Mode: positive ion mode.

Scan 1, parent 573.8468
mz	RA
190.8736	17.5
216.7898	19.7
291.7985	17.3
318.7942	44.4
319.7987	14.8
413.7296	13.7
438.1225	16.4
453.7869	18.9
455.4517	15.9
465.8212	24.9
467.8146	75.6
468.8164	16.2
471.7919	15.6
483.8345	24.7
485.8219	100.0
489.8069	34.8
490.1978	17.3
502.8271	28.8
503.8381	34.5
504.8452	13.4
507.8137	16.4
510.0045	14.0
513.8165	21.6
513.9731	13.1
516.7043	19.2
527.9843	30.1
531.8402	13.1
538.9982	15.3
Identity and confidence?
Likely inorganic or metal-containing ion. Confidence 0.65. It comes off at 900 s.

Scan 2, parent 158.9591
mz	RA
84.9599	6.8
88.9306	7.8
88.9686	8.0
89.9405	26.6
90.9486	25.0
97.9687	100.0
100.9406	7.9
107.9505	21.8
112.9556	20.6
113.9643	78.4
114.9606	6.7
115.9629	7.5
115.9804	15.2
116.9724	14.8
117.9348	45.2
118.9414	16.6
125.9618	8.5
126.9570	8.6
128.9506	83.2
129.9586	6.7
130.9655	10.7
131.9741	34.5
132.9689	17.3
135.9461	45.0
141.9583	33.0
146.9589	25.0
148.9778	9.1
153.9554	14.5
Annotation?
Likely inorganic or metal-containing ion. Confidence 0.80. It comes off at 901 s.

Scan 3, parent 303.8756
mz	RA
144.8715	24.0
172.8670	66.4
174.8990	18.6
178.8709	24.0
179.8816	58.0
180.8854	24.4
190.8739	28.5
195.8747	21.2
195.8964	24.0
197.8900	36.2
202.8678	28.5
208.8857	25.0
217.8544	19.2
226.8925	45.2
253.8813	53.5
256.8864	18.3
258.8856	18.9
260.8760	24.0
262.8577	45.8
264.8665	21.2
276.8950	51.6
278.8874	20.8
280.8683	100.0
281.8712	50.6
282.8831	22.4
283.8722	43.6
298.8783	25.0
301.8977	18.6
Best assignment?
Likely inorganic or metal-containing ion. Confidence 0.65. It comes off at 899 s.

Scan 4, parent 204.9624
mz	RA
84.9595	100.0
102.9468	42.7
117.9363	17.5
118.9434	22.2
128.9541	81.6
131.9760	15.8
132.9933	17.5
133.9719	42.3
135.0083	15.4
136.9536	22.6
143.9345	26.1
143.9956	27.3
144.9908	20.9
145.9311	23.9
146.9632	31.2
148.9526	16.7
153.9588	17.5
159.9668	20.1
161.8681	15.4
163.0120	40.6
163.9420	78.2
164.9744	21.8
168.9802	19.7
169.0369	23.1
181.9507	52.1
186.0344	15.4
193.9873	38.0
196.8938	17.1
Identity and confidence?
Likely inorganic or metal-containing ion. Confidence 0.65. It comes off at 900 s.

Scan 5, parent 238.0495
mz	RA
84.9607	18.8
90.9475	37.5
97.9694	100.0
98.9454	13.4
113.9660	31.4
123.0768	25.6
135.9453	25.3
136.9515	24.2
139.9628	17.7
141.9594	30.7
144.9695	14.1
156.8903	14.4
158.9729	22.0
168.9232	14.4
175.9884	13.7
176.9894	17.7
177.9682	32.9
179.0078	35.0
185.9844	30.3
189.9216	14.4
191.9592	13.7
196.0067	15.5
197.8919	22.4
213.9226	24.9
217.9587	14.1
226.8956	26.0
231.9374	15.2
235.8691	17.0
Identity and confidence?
Likely inorganic or metal-containing ion. Confidence 0.65. It comes off at 901 s.

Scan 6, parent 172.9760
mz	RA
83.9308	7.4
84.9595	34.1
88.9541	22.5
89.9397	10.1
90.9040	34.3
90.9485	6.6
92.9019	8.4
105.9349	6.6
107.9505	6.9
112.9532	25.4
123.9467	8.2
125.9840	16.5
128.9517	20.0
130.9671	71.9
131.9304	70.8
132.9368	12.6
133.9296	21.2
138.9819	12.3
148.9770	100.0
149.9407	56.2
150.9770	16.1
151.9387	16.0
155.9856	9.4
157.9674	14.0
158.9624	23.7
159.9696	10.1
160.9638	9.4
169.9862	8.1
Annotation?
Likely inorganic or metal-containing ion. Confidence 0.65. It comes off at 900 s.

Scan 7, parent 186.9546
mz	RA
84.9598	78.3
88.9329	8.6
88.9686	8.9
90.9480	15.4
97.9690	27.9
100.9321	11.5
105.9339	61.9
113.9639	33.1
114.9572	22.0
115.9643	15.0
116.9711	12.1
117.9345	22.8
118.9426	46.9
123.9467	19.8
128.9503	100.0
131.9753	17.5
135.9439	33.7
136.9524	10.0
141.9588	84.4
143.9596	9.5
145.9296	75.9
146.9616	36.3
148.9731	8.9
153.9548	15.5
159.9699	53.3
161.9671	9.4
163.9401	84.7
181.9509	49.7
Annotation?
Likely inorganic or metal-containing ion. Confidence 0.80. It comes off at 900 s.

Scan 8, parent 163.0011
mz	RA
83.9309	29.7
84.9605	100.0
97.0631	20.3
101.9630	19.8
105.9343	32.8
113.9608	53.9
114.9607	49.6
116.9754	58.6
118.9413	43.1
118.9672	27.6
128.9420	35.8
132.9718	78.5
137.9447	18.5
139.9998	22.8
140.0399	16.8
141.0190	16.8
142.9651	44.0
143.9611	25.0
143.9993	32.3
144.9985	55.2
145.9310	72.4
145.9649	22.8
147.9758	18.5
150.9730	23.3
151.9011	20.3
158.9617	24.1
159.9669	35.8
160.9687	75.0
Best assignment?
Likely inorganic or metal-containing ion. Confidence 0.65. It comes off at 899 s.

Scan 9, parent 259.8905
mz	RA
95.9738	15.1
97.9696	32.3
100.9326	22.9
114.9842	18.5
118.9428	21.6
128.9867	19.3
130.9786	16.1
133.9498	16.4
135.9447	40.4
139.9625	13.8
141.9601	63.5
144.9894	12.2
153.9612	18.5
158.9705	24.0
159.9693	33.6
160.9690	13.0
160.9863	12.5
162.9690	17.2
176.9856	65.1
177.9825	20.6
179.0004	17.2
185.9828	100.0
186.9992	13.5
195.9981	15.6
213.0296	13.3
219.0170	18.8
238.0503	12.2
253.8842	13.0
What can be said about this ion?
Likely inorganic or metal-containing ion. Confidence 0.65. It comes off at 899 s.

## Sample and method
Organism or sample type: Homo sapiens
Instrument: maXis 4G
Preparation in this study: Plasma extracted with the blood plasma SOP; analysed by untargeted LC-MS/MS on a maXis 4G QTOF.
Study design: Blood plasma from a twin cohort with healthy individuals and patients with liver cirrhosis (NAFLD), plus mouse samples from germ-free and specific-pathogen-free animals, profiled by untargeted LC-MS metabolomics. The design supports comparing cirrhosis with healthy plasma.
Material: blood plasma
Clinical group: healthy
Title: Nobel twin study blood plasma
